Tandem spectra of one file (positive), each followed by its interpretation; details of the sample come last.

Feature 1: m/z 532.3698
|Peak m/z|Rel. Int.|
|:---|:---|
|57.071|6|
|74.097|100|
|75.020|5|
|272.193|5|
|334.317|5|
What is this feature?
Low-mass fragments fit 74.097 C4H12N+, 57.071 C4H9+. No formula scored well. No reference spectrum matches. Retention 198 s.

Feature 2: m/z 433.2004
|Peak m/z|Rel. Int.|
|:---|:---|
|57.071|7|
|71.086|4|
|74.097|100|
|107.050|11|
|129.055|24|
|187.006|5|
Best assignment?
Candidate ion formulas, none certain: C19H33N2O7S+ 0.57. Under C19H33N2O7S+: fragments: 187.006 C7H7O4S+, 129.055 C6H9O3+, 107.050 C7H7O+, 74.097 C4H12N+, 71.086 C5H11+, 57.071 C4H9+. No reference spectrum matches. Retention 250 s.

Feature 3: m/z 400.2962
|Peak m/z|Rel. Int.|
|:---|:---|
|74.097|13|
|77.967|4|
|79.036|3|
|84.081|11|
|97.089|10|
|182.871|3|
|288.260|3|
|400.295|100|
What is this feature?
Low-mass fragments fit 84.081 C5H10N+, 74.097 C4H12N+. Often a marker: 84.081 (lysine or pipecolate immonium); isomers are possible. Candidate ion formulas, none certain: C24H38N3O2+ 0.18. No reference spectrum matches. Retention 253 s.

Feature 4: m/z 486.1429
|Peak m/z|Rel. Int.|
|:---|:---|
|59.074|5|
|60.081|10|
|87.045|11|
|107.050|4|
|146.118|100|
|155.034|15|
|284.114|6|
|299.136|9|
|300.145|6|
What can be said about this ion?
Low-mass fragments fit 146.118 C7H16NO2+, 87.045 C4H7O2+, 60.081 C3H10N+. No formula scored well. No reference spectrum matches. Retention 302 s.

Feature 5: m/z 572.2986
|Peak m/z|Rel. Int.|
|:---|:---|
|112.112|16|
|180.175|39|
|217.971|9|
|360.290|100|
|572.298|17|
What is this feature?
Candidate ion formulas, none certain: C28H47NO9P+ 0.66. Top candidate: [M+H]+ of C28H46NO9P. Under C28H47NO9P+: assigned ions: 360.290 C23H38NO2+, 217.971 C2H5NO9P+, 180.175 C12H22N+, 112.112 C7H14N+. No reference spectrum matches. Retention 341 s.

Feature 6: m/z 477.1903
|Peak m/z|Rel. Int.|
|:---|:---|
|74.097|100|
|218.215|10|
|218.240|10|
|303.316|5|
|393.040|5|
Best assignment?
Low-mass fragments fit 74.097 C4H12N+. Candidate ion formulas, none certain: C20H33N2O9S+ 0.12. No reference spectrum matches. Retention 355 s.

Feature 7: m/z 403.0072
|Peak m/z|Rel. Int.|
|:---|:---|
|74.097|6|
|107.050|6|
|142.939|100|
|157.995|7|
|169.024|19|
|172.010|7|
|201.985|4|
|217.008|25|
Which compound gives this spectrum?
Low-mass fragments fit 107.050 C7H7O+, 74.097 C4H12N+. No formula scored well. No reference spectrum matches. Retention 393 s.

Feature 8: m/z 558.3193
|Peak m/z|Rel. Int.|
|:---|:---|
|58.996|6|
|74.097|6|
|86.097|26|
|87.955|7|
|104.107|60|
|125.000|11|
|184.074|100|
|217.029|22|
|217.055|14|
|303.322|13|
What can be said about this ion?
A weak lead: LPC 20:5;O, C28H48NO8P, [M+H]+. (p = 0.65). Retention 466 s.
Annotated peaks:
  m/z 74.097 C4H12N+
  m/z 86.097 C5H12N+
  m/z 104.107 C5H14NO+
  m/z 125.000 C2H6O4P+
  m/z 184.074 C5H15NO4P+

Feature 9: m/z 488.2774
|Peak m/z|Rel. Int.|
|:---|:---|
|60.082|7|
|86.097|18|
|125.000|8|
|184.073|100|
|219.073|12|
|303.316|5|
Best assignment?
Likely formula C24H42NO7P ([M+H]+, ion C24H43NO7P+). Likely class: Glycerophospholipids. (p = 0.70). Retention 470 s.
Annotated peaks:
  m/z 60.082 C3H10N+
  m/z 86.097 C5H12N+
  m/z 125.000 C2H6O4P+
  m/z 184.073 C5H15NO4P+

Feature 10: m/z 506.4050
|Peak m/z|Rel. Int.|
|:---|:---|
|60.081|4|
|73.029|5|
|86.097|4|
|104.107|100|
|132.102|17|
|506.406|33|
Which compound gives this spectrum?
Low-mass fragments fit 104.107 C5H14NO+, 73.029 C3H5O2+. Often a marker: 104.107 (choline); isomers are possible. Candidate ion formulas, none certain: C27H56NO7+ 0.79. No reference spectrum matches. Retention 570 s.

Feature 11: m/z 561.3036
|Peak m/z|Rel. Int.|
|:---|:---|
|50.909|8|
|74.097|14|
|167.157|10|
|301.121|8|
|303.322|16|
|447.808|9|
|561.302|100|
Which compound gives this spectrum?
Ion formula probably C29H46NaO9+. This ion alone may not settle the call. Retention 578 s.

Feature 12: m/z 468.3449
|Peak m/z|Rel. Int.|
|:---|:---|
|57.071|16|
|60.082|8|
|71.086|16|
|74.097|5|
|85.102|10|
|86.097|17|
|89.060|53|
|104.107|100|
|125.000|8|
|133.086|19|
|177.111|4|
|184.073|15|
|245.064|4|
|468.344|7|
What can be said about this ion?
Likely the lipid LPC O-15:0 (C23H50NO6P, [M+H]+). (p = 0.84). Retention 579 s.
Annotated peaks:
  m/z 57.071 C4H9+
  m/z 60.082 C3H10N+
  m/z 71.086 C5H11+
  m/z 74.097 C4H12N+
  m/z 85.102 C6H13+
  m/z 86.097 C5H12N+
  m/z 104.107 C5H14NO+
  m/z 125.000 C2H6O4P+
  m/z 184.073 C5H15NO4P+
  m/z 468.344 C23H51NO6P+ (precursor)

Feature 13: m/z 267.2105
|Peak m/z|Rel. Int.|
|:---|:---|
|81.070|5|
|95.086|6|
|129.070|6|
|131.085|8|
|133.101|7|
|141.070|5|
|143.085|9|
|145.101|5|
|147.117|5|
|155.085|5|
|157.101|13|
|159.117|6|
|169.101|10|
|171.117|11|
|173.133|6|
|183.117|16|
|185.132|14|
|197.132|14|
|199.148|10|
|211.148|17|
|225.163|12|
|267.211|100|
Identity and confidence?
Ion formula C20H27+; adduct and structure open. (p = 1.00). Retention 581 s.
Annotated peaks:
  m/z 81.070 C6H9+
  m/z 95.086 C7H11+
  m/z 129.070 C10H9+
  m/z 131.085 C10H11+
  m/z 133.101 C10H13+
  m/z 141.070 C11H9+
  m/z 143.085 C11H11+
  m/z 145.101 C11H13+
  m/z 147.117 C11H15+
  m/z 155.085 C12H11+
  m/z 157.101 C12H13+
  m/z 159.117 C12H15+
  m/z 169.101 C13H13+
  m/z 171.117 C13H15+
  m/z 173.133 C13H17+
  m/z 183.117 C14H15+
  m/z 185.132 C14H17+
  m/z 197.132 C15H17+
  m/z 199.148 C15H19+
  m/z 267.211 C20H27+ (precursor)

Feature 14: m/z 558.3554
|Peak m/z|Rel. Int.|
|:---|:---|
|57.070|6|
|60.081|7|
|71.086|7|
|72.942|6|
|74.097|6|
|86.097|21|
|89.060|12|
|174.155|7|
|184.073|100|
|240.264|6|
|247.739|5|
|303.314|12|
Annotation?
Likely the lipid LPC 21:4 (C29H52NO7P, [M+H]+). (p = 0.71). Retention 587 s.
Annotated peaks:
  m/z 57.070 C4H9+
  m/z 60.081 C3H10N+
  m/z 71.086 C5H11+
  m/z 74.097 C4H12N+
  m/z 86.097 C5H12N+
  m/z 184.073 C5H15NO4P+

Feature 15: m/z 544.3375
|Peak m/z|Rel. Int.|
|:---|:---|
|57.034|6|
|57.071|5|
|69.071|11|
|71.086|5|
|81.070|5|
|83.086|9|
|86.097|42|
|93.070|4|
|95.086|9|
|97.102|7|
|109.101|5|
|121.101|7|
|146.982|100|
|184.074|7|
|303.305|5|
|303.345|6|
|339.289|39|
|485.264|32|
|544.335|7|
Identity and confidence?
Likely the lipid LPC 18:1 (C26H52NO7P, [M+Na]+). (p = 0.89). Retention 589 s.
Annotated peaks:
  m/z 57.034 C3H5O+
  m/z 57.071 C4H9+
  m/z 69.071 C5H9+
  m/z 71.086 C5H11+
  m/z 81.070 C6H9+
  m/z 83.086 C6H11+
  m/z 86.097 C5H12N+
  m/z 93.070 C7H9+
  m/z 95.086 C7H11+
  m/z 97.102 C7H13+
  m/z 109.101 C8H13+
  m/z 121.101 C9H13+
  m/z 146.982 C2H5NaO4P+
  m/z 303.305 C22H39+
  m/z 339.289 C21H39O3+
  m/z 485.264 C23H43NaO7P+
  m/z 544.335 C26H52NNaO7P+ (precursor)

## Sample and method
Source given for the study: environmental samples
Acquired on: Q Exactive HF
Preparation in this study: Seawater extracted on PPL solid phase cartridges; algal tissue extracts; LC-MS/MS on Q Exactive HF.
Setting: kelp forest site 1
Material: algal tissue extract
Title: Non-targeted Metabolomics from Kelp Forest Dissolved Organic Matter
